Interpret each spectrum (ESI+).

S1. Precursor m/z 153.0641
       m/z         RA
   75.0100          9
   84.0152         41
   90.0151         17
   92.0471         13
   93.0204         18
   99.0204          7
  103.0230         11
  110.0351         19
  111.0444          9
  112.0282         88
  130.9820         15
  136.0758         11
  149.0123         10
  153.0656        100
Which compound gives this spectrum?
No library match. No formula scored well. Retention time: 0.4 min.

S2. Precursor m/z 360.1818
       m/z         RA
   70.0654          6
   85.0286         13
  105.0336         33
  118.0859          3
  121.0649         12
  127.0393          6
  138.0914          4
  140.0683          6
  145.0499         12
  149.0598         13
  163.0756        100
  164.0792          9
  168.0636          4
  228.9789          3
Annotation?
[M+NH4]+ of C20H22O5; a weak lead is Di(propylene glycol) dibenzoate, CC(COCC(C)OC(=O)c1ccccc1)OC(=O)c1ccccc1 or something close to it. Retention time: 0.4 min.
Ranked candidates for C20H22O5 [M+NH4]+: 44% Di(propylene glycol) dibenzoate, CC(COCC(C)OC(=O)c1ccccc1)OC(=O)c1ccccc1 | 16% 2-(2-benzoyloxypropoxy)propyl benzoate, CC(COC(=O)c1ccccc1)OCC(C)OC(=O)c1ccccc1 | 10% 2-(1-benzoyloxypropan-2-yloxy)propyl benzoate, CC(COC(=O)c1ccccc1)OC(C)COC(=O)c1ccccc1 | 8% 3-(3-benzoyloxypropoxy)propyl benzoate, O=C(OCCCOCCCOC(=O)c1ccccc1)c1ccccc1 | 22% other
Peaks: 163.0756 C10H11O2+ | 149.0598 C9H9O2+ | 145.0499 C6H9O4+ | 127.0393 C6H7O3+ | 121.0649 C8H9O+ | 105.0336 C7H5O+ | 85.0286 C4H5O2+

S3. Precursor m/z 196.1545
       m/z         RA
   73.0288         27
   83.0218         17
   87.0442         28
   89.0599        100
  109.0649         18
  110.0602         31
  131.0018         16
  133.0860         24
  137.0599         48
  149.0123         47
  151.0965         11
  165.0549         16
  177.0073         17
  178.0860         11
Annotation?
[M+NH4]+ of C8H18O4; best candidate, uncertain: 2-[2-(2-Ethoxyethoxy)ethoxy]ethanol, CCOCCOCCOCCO. Retention time: 0.4 min.

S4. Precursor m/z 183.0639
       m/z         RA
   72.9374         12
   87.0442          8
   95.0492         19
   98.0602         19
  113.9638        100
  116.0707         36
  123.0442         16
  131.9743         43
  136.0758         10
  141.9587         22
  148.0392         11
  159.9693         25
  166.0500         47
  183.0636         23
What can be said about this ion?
Best ion formula, uncertain: C7H12NaO4+. Another ion of the same compound would help confirm this. Some main peaks are unassigned, so the spectrum may be mixed. Retention time: 0.4 min.

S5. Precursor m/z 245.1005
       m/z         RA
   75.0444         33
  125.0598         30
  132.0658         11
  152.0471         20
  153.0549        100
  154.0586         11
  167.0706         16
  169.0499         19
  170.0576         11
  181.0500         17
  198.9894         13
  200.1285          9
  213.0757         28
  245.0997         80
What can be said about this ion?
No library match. No formula scored well. Mass differences fit CH4O to 213.0757. Fragments with one fitting formula: 153.0549 C8H9O3+, 125.0598 C7H9O2+, 75.0444 C3H7O2+. Retention time: 0.5 min.

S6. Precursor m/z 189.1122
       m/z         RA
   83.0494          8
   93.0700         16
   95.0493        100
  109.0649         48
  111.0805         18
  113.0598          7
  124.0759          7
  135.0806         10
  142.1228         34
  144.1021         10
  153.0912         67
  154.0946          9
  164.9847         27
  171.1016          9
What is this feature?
Likely formula C9H16O4 ([M+H]+, ion C9H17O4+). Retention time: 0.5 min.
Peaks: 171.1016 C9H15O3+ loss of H2O | 153.0912 C9H13O2+ loss of 2 H2O | 135.0806 C9H11O+ loss of 3 H2O | 113.0598 C6H9O2+ loss of C3H8O2 | 111.0805 C7H11O+ loss of C2H6O3 | 109.0649 C7H9O+ loss of C2H8O3 | 95.0493 C6H7O+ loss of C3H10O3 | 93.0700 C7H9+ loss of C2H8O4 | 83.0494 C5H7O+

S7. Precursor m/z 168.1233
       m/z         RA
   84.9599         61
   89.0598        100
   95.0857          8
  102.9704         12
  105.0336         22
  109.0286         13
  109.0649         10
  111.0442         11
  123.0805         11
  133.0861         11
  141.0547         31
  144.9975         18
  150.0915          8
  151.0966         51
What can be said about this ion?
[M+NH4]+ of C6H14O4; best candidate, uncertain: Triethylene glycol, OCCOCCOCCO. Retention time: 0.5 min.

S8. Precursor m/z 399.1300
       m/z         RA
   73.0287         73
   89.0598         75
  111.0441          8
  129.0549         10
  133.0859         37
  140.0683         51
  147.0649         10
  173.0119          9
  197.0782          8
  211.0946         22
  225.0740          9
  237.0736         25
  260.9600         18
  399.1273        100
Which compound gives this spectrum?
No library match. No formula scored well. Fragments with one fitting formula: 129.0549 C6H9O3+, 89.0598 C4H9O2+, 73.0287 C3H5O2+. Often a marker: 89.0598 (polyethylene glycol unit); isomers are possible. Retention time: 0.5 min.

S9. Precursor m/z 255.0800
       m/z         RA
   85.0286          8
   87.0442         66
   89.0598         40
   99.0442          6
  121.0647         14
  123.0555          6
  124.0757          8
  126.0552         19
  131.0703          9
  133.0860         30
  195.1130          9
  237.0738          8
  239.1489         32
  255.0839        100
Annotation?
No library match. No formula scored well. Fragments with one fitting formula: 126.0552 C6H8NO2+, 123.0555 C6H7N2O+, 99.0442 C5H7O2+, 89.0598 C4H9O2+, 87.0442 C4H7O2+, 85.0286 C4H5O2+. Often a marker: 89.0598 (polyethylene glycol unit); isomers are possible. Retention time: 0.5 min.

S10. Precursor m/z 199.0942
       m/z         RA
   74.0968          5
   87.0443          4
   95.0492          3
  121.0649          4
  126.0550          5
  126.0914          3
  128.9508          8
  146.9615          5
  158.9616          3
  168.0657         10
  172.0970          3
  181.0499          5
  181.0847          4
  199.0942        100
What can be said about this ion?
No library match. No formula scored well. Mass differences fit H2O to 181.0847. Fragments with one fitting formula: 87.0443 C4H7O2+. Retention time: 0.5 min.

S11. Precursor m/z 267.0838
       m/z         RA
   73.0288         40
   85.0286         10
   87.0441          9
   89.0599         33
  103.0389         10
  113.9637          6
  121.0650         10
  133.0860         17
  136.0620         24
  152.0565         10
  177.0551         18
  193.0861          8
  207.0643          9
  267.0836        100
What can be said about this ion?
Best ion formula, uncertain: C11H16NaO6+. A better scan would help confirm this. Retention time: 0.5 min.
Peaks: 267.0836 C11H16NaO6+ precursor | 207.0643 C11H11O4+ loss of H5NaO2 | 193.0861 C11H13O3+ loss of H3NaO3 | 177.0551 C10H9O3+ loss of CH7NaO3 | 133.0860 C6H13O3+ | 121.0650 C8H9O+ | 103.0389 C4H7O3+ | 89.0599 C4H9O2+ | 87.0441 C4H7O2+ | 85.0286 C4H5O2+ | 73.0288 C3H5O2+

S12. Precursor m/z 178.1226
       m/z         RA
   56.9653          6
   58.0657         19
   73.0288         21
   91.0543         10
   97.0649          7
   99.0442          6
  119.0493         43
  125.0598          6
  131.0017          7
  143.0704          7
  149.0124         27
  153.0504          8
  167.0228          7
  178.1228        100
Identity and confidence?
The ion is C11H16NO+. A better scan would help confirm this. Retention time: 0.5 min.

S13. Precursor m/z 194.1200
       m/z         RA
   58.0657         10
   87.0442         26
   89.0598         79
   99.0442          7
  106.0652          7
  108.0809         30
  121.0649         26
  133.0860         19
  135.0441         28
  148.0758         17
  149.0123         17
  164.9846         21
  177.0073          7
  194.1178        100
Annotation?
Likely formula C11H15NO2 ([M+H]+, ion C11H16NO2+). Retention time: 0.5 min.
Peaks: 194.1178 C11H16NO2+ precursor | 148.0758 C9H10NO+ loss of C2H6O | 135.0441 C8H7O2+ loss of C3H9N | 121.0649 C8H9O+ loss of C3H7NO | 108.0809 C7H10N+ loss of C4H6O2 | 106.0652 C7H8N+ loss of C4H8O2 | 99.0442 C5H7O2+ loss of C6H9N | 87.0442 C4H7O2+ | 58.0657 C3H8N+

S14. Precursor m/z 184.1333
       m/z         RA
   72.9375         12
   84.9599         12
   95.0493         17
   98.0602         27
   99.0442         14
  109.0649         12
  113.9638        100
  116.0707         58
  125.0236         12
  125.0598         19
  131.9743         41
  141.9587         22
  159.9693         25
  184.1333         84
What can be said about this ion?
Likely formula C10H17NO2 ([M+H]+, ion C10H18NO2+). Retention time: 0.5 min.

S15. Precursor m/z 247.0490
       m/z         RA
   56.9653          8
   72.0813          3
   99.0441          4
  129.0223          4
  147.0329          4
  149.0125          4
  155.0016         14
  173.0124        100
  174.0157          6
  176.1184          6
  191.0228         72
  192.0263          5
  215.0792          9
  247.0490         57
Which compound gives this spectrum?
Likely metal adduct ion. Retention time: 0.5 min.

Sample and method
Species: Homo sapiens
Acquired on: Q Exactive
Study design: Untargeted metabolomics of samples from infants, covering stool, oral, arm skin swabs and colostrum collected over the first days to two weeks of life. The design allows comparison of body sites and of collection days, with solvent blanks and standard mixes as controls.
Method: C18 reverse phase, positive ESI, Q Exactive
Material: feces
Time: day 5
Extract: ethanol-water (9:1)
Tags: SEED, untargeted metabolomics, fecal
